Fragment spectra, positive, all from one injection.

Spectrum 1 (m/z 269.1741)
109.1003  109 (C8H13+ loss of C7H12O4),
135.0798  78 (C9H11O+ loss of C6H14O3),
137.0956  87 (C9H13O+ loss of C6H12O3),
139.0747  72 (C8H11O2+ loss of C7H14O2),
151.1471  88 (C11H19+ loss of C4H6O4),
191.1427  100 (C13H19O+ loss of C2H6O3),
193.1576  83 (C13H21O+ loss of C2H4O3),
195.1012  79 (C11H15O3+ loss of C4H10O),
195.1371  999 (C12H19O2+ loss of C3H6O2),
209.0958  78,
209.1318  141,
223.1481  76,
227.1059  70,
227.1424  84,
237.1469  135 (C14H21O3+ loss of CH4O),
241.1576  116,
251.1438  86,
251.1987  186
Annotation?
C15H25O4+; most likely C15H24O4 as [M+H]+. No structure assigned. tR 8.9 min.

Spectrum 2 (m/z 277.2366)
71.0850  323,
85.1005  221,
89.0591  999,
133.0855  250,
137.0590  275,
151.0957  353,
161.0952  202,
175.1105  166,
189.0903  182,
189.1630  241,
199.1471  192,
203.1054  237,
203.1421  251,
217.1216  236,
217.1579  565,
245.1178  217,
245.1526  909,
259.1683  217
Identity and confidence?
Tentatively 2-[2-(2-nonoxyethoxy)ethoxy]ethanol, CCCCCCCCCOCCOCCOCCO or a related isomer (C15H32O4, [M+H]+). tR 9.1 min.

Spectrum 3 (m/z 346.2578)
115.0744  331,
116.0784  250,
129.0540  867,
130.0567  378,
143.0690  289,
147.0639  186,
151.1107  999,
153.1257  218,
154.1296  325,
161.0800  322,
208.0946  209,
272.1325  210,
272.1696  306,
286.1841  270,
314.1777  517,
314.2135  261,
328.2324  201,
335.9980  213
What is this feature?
Ion formula probably C18H36NO5+. tR 9.6 min.

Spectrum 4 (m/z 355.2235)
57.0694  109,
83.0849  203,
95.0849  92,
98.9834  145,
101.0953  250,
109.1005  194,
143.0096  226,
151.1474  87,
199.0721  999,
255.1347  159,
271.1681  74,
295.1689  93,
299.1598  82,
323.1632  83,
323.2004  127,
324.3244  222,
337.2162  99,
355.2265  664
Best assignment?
Ion formula probably C23H31O3+. tR 9.6 min.

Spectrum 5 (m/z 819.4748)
97.1297  288,
109.1006  296 (C8H13+),
111.0801  545 (C7H11O+),
123.0799  287 (C8H11O+),
135.0800  472 (C9H11O+),
139.1111  999 (C9H15O+),
145.0542  284,
149.0956  628 (C10H13O+),
159.0803  284 (C11H11O+),
159.1170  619 (C12H15+),
165.0914  310,
165.1281  332,
175.1111  497 (C12H15O+),
205.0865  372,
281.1195  286,
445.1793  295,
483.8917  284,
582.2063  294
What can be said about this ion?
Tentatively Tri(butoxyethyl)phosphate, CCCCOCCOP(=O)(OCCOCCCC)OCCOCCCC (C18H39O7P, [2M+Na]+). Another ion of the same compound would help confirm this. tR 9.7 min.

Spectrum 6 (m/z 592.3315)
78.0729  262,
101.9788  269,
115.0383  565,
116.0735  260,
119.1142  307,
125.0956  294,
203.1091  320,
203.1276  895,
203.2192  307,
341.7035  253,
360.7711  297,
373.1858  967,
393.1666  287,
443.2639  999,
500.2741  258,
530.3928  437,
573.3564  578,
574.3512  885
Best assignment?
Fragments with one fitting formula: 125.0956 C8H13O+, 115.0383 C5H7O3+. No formula scored well. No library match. tR 9.7 min.

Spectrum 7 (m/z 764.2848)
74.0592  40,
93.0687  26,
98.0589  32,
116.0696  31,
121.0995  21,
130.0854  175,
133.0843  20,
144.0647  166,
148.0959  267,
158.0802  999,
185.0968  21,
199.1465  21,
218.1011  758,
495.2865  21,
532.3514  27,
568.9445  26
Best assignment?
Fragments with one fitting formula: 158.0802 C7H12NO3+, 148.0959 C6H14NO3+, 144.0647 C6H10NO3+, 130.0854 C6H12NO2+. No formula scored well. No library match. tR 8.8 min.

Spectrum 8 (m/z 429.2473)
69.0696  96 (C5H9+),
83.0848  390 (C6H11+),
97.1004  389 (C7H13+),
107.0845  177 (C8H11+),
111.0797  570 (C7H11O+),
121.1009  112 (C9H13+),
125.0954  999 (C8H13O+),
129.0905  105 (C7H13O2+),
135.0798  204 (C9H11O+),
139.0745  280 (C8H11O2+),
143.1057  322 (C8H15O2+),
144.1013  105,
153.0905  212 (C9H13O2+),
157.0853  524 (C8H13O3+),
157.1210  145 (C9H17O2+),
171.1009  128 (C9H15O3+),
189.1113  792 (C9H17O4+),
203.1271  556 (C10H19O4+)
Which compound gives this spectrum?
C22H37O8+; most likely C22H36O8 as [M+H]+. No structure assigned. tR 8.9 min.

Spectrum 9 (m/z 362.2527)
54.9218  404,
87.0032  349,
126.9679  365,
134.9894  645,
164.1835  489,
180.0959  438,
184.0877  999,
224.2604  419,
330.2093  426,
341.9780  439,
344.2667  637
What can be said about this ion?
Ion formula probably C18H36NO6+. Another ion of the same compound would help confirm this. tR 9.6 min.

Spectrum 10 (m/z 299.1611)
55.0539  91 (C4H7+),
57.0695  212 (C4H9+),
83.0850  288 (C6H11+),
98.9836  95 (H4O4P+),
101.0955  395 (C6H13O+ loss of C6H15O5P),
109.1005  83 (C8H13+ loss of C4H15O6P),
143.0098  284 (C2H8O5P+ loss of C10H20O),
199.0723  999 (C6H16O5P+ loss of C6H12O),
203.1788  190,
213.1634  92,
221.1895  123,
239.1428  102,
249.1840  490,
253.1940  98,
257.1894  86,
281.1887  131,
285.2050  409,
299.1647  742
What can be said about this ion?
Likely Bis(2-butoxyethyl) hydrogen phosphate, CCCCOCCOP(=O)(O)OCCOCCCC or a close isomer (C12H27O6P, [M+H]+). Class: Organic phosphoric acids and derivatives. tR 9.7 min.
Structure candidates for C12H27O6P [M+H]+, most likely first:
  Bis(2-butoxyethyl) hydrogen phosphate, CCCCOCCOP(=O)(O)OCCOCCCC 43%
  bis(3-propoxypropyl) hydrogen phosphate, CCCOCCCOP(=O)(O)OCCCOCCC 5%
  bis[2-(2-methylpropoxy)ethyl] hydrogen phosphate, CC(C)COCCOP(=O)(O)OCCOCC(C)C 4%
  none of these 48%

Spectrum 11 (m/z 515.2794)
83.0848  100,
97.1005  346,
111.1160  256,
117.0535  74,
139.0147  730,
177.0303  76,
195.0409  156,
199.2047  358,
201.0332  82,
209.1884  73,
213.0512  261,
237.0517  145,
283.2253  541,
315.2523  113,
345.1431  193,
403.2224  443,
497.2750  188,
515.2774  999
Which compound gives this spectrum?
Fragments with one fitting formula: 117.0535 C5H9O3+, 111.1160 C8H15+, 97.1005 C7H13+, 83.0848 C6H11+. No formula scored well. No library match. tR 8.5 min.

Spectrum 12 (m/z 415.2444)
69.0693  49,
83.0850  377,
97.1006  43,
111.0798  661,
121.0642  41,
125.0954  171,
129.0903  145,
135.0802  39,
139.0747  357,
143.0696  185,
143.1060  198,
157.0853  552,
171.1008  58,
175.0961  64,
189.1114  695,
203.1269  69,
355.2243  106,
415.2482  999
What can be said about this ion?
Fragments with one fitting formula: 171.1008 C9H15O3+, 157.0853 C8H13O3+, 143.1060 C8H15O2+, 143.0696 C7H11O3+, 135.0802 C9H11O+, 129.0903 C7H13O2+, 125.0954 C8H13O+, 121.0642 C8H9O+, 111.0798 C7H11O+, 97.1006 C7H13+, 83.0850 C6H11+, 69.0693 C5H9+. Candidate ion formulas, none certain: C18H40O8P+ (score 0.17, explains 100%); C20H35N2O7+ (score 0.09, explains 96%). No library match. tR 8.6 min.

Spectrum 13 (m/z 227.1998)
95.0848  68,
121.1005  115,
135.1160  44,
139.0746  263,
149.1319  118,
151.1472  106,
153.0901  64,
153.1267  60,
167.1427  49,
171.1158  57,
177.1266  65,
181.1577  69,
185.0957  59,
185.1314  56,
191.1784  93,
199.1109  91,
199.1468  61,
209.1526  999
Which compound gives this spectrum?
C14H27O2+; most likely C14H26O2 as [M+H]+. No structure assigned. tR 8.8 min.

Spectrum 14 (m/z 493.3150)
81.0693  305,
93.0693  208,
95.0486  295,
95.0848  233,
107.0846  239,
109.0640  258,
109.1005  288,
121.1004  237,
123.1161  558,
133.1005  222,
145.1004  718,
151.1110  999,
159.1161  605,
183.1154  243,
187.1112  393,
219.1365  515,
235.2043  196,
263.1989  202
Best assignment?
Candidate ion formulas, none certain: C28H45O7+ (score 0.88, explains 100%). If C28H45O7+: fragments: 263.1989 C17H27O2+, 235.2043 C16H27O+, 219.1365 C14H19O2+, 187.1112 C13H15O+, 183.1154 C14H15+, 159.1161 C12H15+, 151.1110 C10H15O+, 145.1004 C11H13+, 133.1005 C10H13+, 123.1161 C9H15+, 121.1004 C9H13+, 109.1005 C8H13+, 109.0640 C7H9O+, 107.0846 C8H11+, 95.0848 C7H11+, 95.0486 C6H7O+, 93.0693 C7H9+, 81.0693 C6H9+. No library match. tR 9.4 min.

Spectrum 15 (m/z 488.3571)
57.0695  87 (C4H9+),
89.0591  761,
107.0693  68 (C4H11O3+),
121.0641  473 (C8H9O+),
133.0851  999,
139.0737  74,
147.0794  138 (C10H11O+),
165.0900  735 (C10H13O2+),
177.1112  290,
209.1163  410 (C12H17O3+),
233.1887  486 (C16H25O+),
271.1536  96 (C14H23O5+),
277.2147  775,
315.1804  86,
359.2049  629 (C18H31O7+ loss of C8H19N),
456.2375  105,
471.3352  70,
480.0009  100
What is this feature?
Likely CC(C)(C)CC(C)(C)c1ccc(OCCOCCOCCOCCOCCOCCO)cc1 (C26H46O7, [M+NH4]+). tR 9.7 min.
Structure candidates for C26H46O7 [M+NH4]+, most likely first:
  CC(C)(C)CC(C)(C)c1ccc(OCCOCCOCCOCCOCCOCCO)cc1 71%
  none of these 29%

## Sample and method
Mass spectrometer: LTQ Orbitrap Elite
Run type: standard
Method: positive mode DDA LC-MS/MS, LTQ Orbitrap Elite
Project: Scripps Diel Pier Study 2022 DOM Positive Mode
Keywords: DOM, Non-targeted LC-MS/MS, marine, diel
Repository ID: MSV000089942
